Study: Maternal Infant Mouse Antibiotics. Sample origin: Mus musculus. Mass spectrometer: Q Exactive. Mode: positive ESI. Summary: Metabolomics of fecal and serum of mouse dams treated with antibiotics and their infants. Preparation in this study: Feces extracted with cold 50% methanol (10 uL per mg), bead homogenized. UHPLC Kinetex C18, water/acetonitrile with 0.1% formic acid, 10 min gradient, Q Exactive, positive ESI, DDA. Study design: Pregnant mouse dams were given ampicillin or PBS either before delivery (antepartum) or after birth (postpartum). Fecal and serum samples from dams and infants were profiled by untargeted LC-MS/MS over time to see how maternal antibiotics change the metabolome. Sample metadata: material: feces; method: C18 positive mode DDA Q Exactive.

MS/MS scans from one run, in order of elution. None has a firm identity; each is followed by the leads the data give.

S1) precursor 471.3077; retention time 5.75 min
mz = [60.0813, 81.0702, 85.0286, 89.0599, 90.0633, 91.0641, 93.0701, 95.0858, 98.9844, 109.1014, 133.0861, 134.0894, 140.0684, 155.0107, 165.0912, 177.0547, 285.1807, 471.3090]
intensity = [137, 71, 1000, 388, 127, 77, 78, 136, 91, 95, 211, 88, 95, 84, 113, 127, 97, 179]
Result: Low-mass fragments fit 165.0912 C10H13O2+, 133.0861 C6H13O3+, 109.1014 C8H13+, 95.0858 C7H11+, 93.0701 C7H9+, 89.0599 C4H9O2+, 85.0286 C4H5O2+, 81.0702 C6H9+, 60.0813 C3H10N+.

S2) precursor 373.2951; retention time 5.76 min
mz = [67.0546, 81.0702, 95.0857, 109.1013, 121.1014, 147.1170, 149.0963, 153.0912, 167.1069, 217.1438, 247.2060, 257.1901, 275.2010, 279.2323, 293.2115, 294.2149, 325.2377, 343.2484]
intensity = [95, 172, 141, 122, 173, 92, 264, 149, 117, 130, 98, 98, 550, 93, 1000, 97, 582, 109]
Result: Best ion formula, uncertain: C21H41O5+.
Peak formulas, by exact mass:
  67.0546: C5H7+
  81.0702: C6H9+
  95.0857: C7H11+
  109.1013: C8H13+
  147.1170: C11H15+
  149.0963: C10H13O+
  153.0912: C9H13O2+
  167.1069: C10H15O2+
  217.1438: C11H21O4+
  257.1901: C18H25O+
  275.2010: C18H27O2+
  279.2323: C18H31O2+
  293.2115: C18H29O3+
  325.2377: C19H33O4+
  343.2484: C19H35O5+

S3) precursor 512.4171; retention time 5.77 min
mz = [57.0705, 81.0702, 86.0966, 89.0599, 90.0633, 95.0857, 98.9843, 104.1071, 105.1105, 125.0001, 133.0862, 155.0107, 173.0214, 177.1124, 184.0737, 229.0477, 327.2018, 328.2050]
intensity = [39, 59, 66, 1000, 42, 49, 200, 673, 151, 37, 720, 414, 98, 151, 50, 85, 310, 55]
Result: Ion formula C26H58NO8+; adduct and structure open. Likely class: Organooxygen compounds. This scan alone may not settle the call.
Peak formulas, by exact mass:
  81.0702: C6H9+
  89.0599: C4H9O2+
  95.0857: C7H11+
  133.0862: C6H13O3+
  177.1124: C8H17O4+
  327.2018: C14H31O8+

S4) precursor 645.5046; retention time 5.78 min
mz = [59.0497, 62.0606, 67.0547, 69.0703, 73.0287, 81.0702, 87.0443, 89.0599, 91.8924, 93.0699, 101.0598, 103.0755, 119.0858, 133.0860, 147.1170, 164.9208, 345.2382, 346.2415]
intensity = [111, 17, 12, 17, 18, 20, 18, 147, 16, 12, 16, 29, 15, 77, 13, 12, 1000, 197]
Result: Low-mass fragments fit 133.0860 C6H13O3+, 89.0599 C4H9O2+, 59.0497 C3H7O+. Candidate ion formulas, none certain: C35H69N2O8+ 0.23.

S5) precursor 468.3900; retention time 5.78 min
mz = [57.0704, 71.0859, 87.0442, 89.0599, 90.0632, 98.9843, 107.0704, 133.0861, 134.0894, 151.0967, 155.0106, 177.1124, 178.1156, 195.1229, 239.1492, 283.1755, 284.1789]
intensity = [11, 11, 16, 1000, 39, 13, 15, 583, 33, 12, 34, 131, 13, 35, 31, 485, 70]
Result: Ion C24H54NO7+, likely [M+NH4]+ of C24H50O7; structure open.
Peak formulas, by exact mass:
  283.1755: C12H27O7+
Structure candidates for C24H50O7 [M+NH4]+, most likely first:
  Hexaethylene glycol monododecyl ether, CCCCCCCCCCCCOCCOCCOCCOCCOCCOCCO, p=0.15
  CCCCCCCCCCC(C)OCCOCCOCCOCCOCCOCCO (in silico), p=0.05
  CCCCCCCC(CCCC)OCCOCCOCCOCCOCCOCCO, p=0.04
  not listed, p=0.76

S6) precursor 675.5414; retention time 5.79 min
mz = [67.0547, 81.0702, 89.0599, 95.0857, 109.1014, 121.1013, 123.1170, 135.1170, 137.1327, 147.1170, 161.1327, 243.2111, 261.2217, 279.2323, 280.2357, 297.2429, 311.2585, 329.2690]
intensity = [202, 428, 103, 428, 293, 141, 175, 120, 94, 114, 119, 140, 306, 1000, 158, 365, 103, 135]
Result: Candidate ion formulas, none certain: C38H75O9+ 0.87. If right, neutral C38H74O9, [M+H]+. Under C38H75O9+: peaks explained: 329.2690 C19H37O4+, 311.2585 C19H35O3+, 297.2429 C18H33O3+, 279.2323 C18H31O2+, 261.2217 C18H29O+, 243.2111 C18H27+, 161.1327 C12H17+, 147.1170 C11H15+, 137.1327 C10H17+, 135.1170 C10H15+, 123.1170 C9H15+, 109.1014 C8H13+, 95.0857 C7H11+, 81.0702 C6H9+, 67.0547 C5H7+.

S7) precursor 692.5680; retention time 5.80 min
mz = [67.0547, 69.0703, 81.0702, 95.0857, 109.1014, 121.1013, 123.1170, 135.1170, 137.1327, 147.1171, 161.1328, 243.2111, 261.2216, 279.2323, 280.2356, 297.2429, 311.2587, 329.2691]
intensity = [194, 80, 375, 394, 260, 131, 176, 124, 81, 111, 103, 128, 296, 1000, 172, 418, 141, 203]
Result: Best ion formula, uncertain: C38H78NO9+.
Peak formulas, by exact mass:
  67.0547: C5H7+
  69.0703: C5H9+
  81.0702: C6H9+
  95.0857: C7H11+
  109.1014: C8H13+
  123.1170: C9H15+
  135.1170: C10H15+
  137.1327: C10H17+
  147.1171: C11H15+
  161.1328: C12H17+
  243.2111: C18H27+
  261.2216: C18H29O+
  279.2323: C18H31O2+
  297.2429: C18H33O3+
  311.2587: C19H35O3+
  329.2691: C19H37O4+

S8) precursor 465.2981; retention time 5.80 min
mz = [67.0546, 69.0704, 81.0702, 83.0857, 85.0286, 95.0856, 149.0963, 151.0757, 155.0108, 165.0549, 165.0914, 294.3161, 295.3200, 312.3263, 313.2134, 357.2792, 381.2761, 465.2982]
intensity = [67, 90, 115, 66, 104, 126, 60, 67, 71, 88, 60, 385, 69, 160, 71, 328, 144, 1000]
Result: Ion C28H42NaO4+, likely [M+Na]+ of C28H42O4; structure open. This scan alone may not settle the call.
Peak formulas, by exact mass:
  67.0546: C5H7+
  69.0704: C5H9+
  81.0702: C6H9+
  83.0857: C6H11+
  85.0286: C4H5O2+
  95.0856: C7H11+
  149.0963: C10H13O+
  151.0757: C9H11O2+
  165.0549: C9H9O3+
  165.0914: C10H13O2+
  313.2134: C19H30NaO2+
  357.2792: C24H37O2+
  381.2761: C24H38NaO2+
  465.2982: C28H42NaO4+ (precursor)

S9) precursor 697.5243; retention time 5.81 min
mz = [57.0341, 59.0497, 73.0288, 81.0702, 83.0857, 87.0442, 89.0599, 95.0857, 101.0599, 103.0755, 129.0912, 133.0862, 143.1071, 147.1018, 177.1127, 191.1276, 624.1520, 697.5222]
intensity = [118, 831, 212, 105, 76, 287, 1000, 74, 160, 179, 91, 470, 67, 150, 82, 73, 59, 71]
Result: Low-mass fragments fit 147.1018 C7H15O3+, 143.1071 C8H15O2+, 133.0862 C6H13O3+, 129.0912 C7H13O2+, 103.0755 C5H11O2+, 101.0599 C5H9O2+, 95.0857 C7H11+, 89.0599 C4H9O2+, 87.0442 C4H7O2+, 83.0857 C6H11+, 81.0702 C6H9+, 73.0288 C3H5O2+, 59.0497 C3H7O+, 57.0341 C3H5O+. Candidate ion formulas, none certain: C40H73O9+ 0.44.

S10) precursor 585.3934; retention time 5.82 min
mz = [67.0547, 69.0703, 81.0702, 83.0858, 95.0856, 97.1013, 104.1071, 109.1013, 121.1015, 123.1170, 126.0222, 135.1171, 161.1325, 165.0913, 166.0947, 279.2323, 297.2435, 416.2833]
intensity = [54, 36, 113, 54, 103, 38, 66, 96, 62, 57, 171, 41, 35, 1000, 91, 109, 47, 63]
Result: Ion C31H57N2O6S+, likely [M+NH4]+ of C31H53NO6S; structure open. This scan alone may not settle the call.
Peak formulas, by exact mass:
  67.0547: C5H7+
  81.0702: C6H9+
  83.0858: C6H11+
  95.0856: C7H11+
  104.1071: C5H14NO+
  109.1013: C8H13+
  123.1170: C9H15+
  126.0222: C2H8NO3S+
  135.1171: C10H15+
  165.0913: C10H13O2+
  279.2323: C18H31O2+
  297.2435: C18H33O3+
  416.2833: C22H42NO4S+
Structure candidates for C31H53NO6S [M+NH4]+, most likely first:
  Cc1c(C)c2c(c(C)c1O)CCC(C)(CCCC(C)CCCC(C)CCCC(C)C(=O)NCCS(=O)(=O)O)O2 (in silico), p=0.14
  not listed, p=0.86

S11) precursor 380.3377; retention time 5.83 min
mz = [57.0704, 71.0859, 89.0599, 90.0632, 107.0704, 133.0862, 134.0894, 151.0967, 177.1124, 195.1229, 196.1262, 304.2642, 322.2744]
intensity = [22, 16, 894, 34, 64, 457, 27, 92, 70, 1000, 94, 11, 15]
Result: [M+NH4]+ of C20H42O5; a weak lead is 3,6,9,12-Tetraoxatetracosan-1-ol, CCCCCCCCCCCCOCCOCCOCCOCCO or something close to it.
Peak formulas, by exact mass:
  107.0704: C4H11O3+
  151.0967: C6H15O4+
  195.1229: C8H19O5+
Structure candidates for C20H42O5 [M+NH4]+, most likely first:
  3,6,9,12-Tetraoxatetracosan-1-ol, CCCCCCCCCCCCOCCOCCOCCOCCO, p=0.69
  2-[2-[2-(2-dodecan-2-yloxyethoxy)ethoxy]ethoxy]ethanol, CCCCCCCCCCC(C)OCCOCCOCCOCCO, p=0.09
  2-[2-[2-(2-dodecan-3-yloxyethoxy)ethoxy]ethoxy]ethanol, CCCCCCCCCC(CC)OCCOCCOCCOCCO, p=0.06
  not listed, p=0.16

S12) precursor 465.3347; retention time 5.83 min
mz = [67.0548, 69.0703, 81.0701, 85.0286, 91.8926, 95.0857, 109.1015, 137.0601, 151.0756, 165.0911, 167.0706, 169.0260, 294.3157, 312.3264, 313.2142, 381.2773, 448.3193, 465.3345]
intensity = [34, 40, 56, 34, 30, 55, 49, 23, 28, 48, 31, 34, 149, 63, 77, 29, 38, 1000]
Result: Low-mass fragments fit 167.0706 C9H11O3+, 151.0756 C9H11O2+, 137.0601 C8H9O2+, 109.1015 C8H13+, 95.0857 C7H11+, 85.0286 C4H5O2+, 81.0701 C6H9+, 69.0703 C5H9+, 67.0548 C5H7+.

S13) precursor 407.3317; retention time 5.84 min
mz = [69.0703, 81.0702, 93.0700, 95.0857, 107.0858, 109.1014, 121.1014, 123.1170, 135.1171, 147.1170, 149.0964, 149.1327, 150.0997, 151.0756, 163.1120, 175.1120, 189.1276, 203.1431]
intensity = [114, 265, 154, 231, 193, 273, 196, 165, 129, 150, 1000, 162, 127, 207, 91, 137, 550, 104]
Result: Best ion formula, uncertain: C29H43O+. This ion alone may not settle the call.
Peak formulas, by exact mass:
  69.0703: C5H9+
  81.0702: C6H9+
  93.0700: C7H9+
  95.0857: C7H11+
  107.0858: C8H11+
  109.1014: C8H13+
  123.1170: C9H15+
  135.1171: C10H15+
  147.1170: C11H15+
  149.0964: C10H13O+
  149.1327: C11H17+
  163.1120: C11H15O+
  175.1120: C12H15O+
  189.1276: C13H17O+
  203.1431: C14H19O+

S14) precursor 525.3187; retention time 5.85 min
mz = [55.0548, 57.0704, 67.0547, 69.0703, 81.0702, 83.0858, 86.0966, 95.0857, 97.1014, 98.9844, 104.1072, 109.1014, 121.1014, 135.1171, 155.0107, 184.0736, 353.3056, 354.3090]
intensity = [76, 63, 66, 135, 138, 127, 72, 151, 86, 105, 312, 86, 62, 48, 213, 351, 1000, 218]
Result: Low-mass fragments fit 109.1014 C8H13+, 104.1072 C5H14NO+, 97.1014 C7H13+, 95.0857 C7H11+, 86.0966 C5H12N+, 83.0858 C6H11+, 81.0702 C6H9+, 69.0703 C5H9+, 67.0547 C5H7+, 57.0704 C4H9+, 55.0548 C4H7+.

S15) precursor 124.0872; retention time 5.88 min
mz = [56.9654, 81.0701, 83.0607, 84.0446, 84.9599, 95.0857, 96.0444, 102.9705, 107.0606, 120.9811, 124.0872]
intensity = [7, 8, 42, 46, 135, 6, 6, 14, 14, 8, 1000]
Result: Best ion formula, uncertain: C6H10N3+. This spectrum alone may not be enough to confirm it.

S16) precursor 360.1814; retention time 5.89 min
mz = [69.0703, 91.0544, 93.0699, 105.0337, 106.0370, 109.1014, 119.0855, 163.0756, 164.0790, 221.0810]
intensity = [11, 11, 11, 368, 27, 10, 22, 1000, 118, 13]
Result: [M+NH4]+ of C20H22O5; best candidate, uncertain: Di(propylene glycol) dibenzoate, CC(COCC(C)OC(=O)c1ccccc1)OC(=O)c1ccccc1.
Peak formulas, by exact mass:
  105.0337: C7H5O+
  163.0756: C10H11O2+
Structure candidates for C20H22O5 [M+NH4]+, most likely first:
  Di(propylene glycol) dibenzoate, CC(COCC(C)OC(=O)c1ccccc1)OC(=O)c1ccccc1, p=0.63
  2-(2-benzoyloxypropoxy)propyl benzoate, CC(COC(=O)c1ccccc1)OCC(C)OC(=O)c1ccccc1, p=0.14
  2-(1-benzoyloxypropan-2-yloxy)propyl benzoate, CC(COC(=O)c1ccccc1)OC(C)COC(=O)c1ccccc1, p=0.06
  3-(3-benzoyloxypropoxy)propyl benzoate, O=C(OCCCOCCCOC(=O)c1ccccc1)c1ccccc1, p=0.04
  not listed, p=0.13

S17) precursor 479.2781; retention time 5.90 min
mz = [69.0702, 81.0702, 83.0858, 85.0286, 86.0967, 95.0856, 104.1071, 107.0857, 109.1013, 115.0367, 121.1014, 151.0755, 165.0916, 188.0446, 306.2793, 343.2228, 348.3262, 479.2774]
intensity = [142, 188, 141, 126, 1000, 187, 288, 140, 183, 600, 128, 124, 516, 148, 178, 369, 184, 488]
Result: Low-mass fragments fit 165.0916 C10H13O2+, 109.1013 C8H13+, 107.0857 C8H11+, 104.1071 C5H14NO+, 95.0856 C7H11+, 86.0967 C5H12N+, 85.0286 C4H5O2+, 83.0858 C6H11+, 81.0702 C6H9+, 69.0702 C5H9+.

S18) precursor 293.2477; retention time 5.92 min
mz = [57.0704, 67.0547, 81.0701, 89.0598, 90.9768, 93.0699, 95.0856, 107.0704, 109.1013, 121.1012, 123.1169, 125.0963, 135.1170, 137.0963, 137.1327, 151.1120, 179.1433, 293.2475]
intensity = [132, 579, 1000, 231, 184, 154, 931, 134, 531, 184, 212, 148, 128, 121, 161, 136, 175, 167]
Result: A weak lead: FA 18:3 methyl ester, C19H32O2, [M+H]+.
Peak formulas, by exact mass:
  57.0704: C4H9+
  67.0547: C5H7+
  81.0701: C6H9+
  93.0699: C7H9+
  95.0856: C7H11+
  109.1013: C8H13+
  123.1169: C9H15+
  125.0963: C8H13O+
  135.1170: C10H15+
  137.0963: C9H13O+
  137.1327: C10H17+
  151.1120: C10H15O+
  179.1433: C12H19O+
  293.2475: C19H33O2+ (precursor)

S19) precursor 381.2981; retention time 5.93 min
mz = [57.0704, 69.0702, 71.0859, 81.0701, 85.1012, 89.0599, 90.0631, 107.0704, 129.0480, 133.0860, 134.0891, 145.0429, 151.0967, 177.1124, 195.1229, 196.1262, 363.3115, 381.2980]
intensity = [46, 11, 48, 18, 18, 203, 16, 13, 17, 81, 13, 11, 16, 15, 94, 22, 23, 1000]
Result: Ion C21H42NaO4+, likely [M+Na]+ of C21H42O4; structure open.
Peak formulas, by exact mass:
  57.0704: C4H9+
  69.0702: C5H9+
  71.0859: C5H11+
  81.0701: C6H9+
  85.1012: C6H13+
  107.0704: C4H11O3+
  151.0967: C6H15O4+
  381.2980: C21H42NaO4+ (precursor)

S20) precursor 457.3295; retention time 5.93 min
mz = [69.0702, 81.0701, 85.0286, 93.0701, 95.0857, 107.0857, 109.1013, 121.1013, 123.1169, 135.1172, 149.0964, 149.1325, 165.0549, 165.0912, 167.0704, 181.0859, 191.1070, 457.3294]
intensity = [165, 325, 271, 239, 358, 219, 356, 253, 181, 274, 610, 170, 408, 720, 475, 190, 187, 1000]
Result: Ion C27H46NaO4+, likely [M+Na]+ of C27H46O4; structure open. This ion alone may not settle the call.
Peak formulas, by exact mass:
  69.0702: C5H9+
  81.0701: C6H9+
  85.0286: C4H5O2+
  93.0701: C7H9+
  95.0857: C7H11+
  107.0857: C8H11+
  109.1013: C8H13+
  123.1169: C9H15+
  135.1172: C10H15+
  149.0964: C10H13O+
  149.1325: C11H17+
  165.0549: C9H9O3+
  165.0912: C10H13O2+
  167.0704: C9H11O3+
  181.0859: C10H13O3+
  191.1070: C12H15O2+
  457.3294: C27H46NaO4+ (precursor)

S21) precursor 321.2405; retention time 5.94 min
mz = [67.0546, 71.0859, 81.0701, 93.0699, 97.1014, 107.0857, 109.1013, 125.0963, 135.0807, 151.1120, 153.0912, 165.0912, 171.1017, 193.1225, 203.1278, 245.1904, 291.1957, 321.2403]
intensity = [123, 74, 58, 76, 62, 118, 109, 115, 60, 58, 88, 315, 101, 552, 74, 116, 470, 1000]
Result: Best ion formula, uncertain: C18H34NaO3+.

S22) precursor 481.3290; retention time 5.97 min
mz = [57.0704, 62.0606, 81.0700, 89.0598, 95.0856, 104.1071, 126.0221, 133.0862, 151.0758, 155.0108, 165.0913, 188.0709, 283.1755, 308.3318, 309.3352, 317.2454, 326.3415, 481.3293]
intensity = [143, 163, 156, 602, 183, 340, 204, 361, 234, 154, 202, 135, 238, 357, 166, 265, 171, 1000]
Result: Low-mass fragments fit 165.0913 C10H13O2+, 151.0758 C9H11O2+, 133.0862 C6H13O3+, 104.1071 C5H14NO+, 95.0856 C7H11+, 89.0598 C4H9O2+, 81.0700 C6H9+, 62.0606 C2H8NO+, 57.0704 C4H9+.

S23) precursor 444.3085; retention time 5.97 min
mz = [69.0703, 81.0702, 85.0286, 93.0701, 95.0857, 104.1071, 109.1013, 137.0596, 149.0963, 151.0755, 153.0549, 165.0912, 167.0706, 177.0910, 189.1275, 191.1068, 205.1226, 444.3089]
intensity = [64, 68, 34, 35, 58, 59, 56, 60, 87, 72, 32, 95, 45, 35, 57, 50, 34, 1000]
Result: Low-mass fragments fit 167.0706 C9H11O3+, 165.0912 C10H13O2+, 153.0549 C8H9O3+, 151.0755 C9H11O2+, 149.0963 C10H13O+, 109.1013 C8H13+, 104.1071 C5H14NO+, 95.0857 C7H11+, 93.0701 C7H9+, 85.0286 C4H5O2+, 81.0702 C6H9+, 69.0703 C5H9+.

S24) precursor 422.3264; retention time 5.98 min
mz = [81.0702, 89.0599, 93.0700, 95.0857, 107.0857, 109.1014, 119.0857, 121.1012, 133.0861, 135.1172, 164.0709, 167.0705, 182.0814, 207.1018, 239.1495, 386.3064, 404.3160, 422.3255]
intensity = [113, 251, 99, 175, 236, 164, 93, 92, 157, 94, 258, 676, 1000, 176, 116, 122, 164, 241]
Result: Best ion formula, uncertain: C25H44NO4+.
Peak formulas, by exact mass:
  81.0702: C6H9+
  93.0700: C7H9+
  95.0857: C7H11+
  107.0857: C8H11+
  109.1014: C8H13+
  119.0857: C9H11+
  135.1172: C10H15+
  164.0709: C9H10NO2+
  167.0705: C9H11O3+
  182.0814: C9H12NO3+
  207.1018: C12H15O3+
  386.3064: C25H40NO2+
  404.3160: C25H42NO3+
  422.3255: C25H44NO4+ (precursor)

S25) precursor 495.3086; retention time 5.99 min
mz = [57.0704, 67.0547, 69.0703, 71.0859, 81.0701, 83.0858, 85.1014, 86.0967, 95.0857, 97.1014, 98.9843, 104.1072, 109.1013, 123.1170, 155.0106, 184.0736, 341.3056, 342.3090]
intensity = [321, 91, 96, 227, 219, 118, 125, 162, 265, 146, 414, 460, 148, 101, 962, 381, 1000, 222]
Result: Low-mass fragments fit 123.1170 C9H15+, 109.1013 C8H13+, 104.1072 C5H14NO+, 97.1014 C7H13+, 95.0857 C7H11+, 86.0967 C5H12N+, 85.1014 C6H13+, 83.0858 C6H11+, 81.0701 C6H9+, 71.0859 C5H11+, 69.0703 C5H9+, 67.0547 C5H7+, 57.0704 C4H9+.
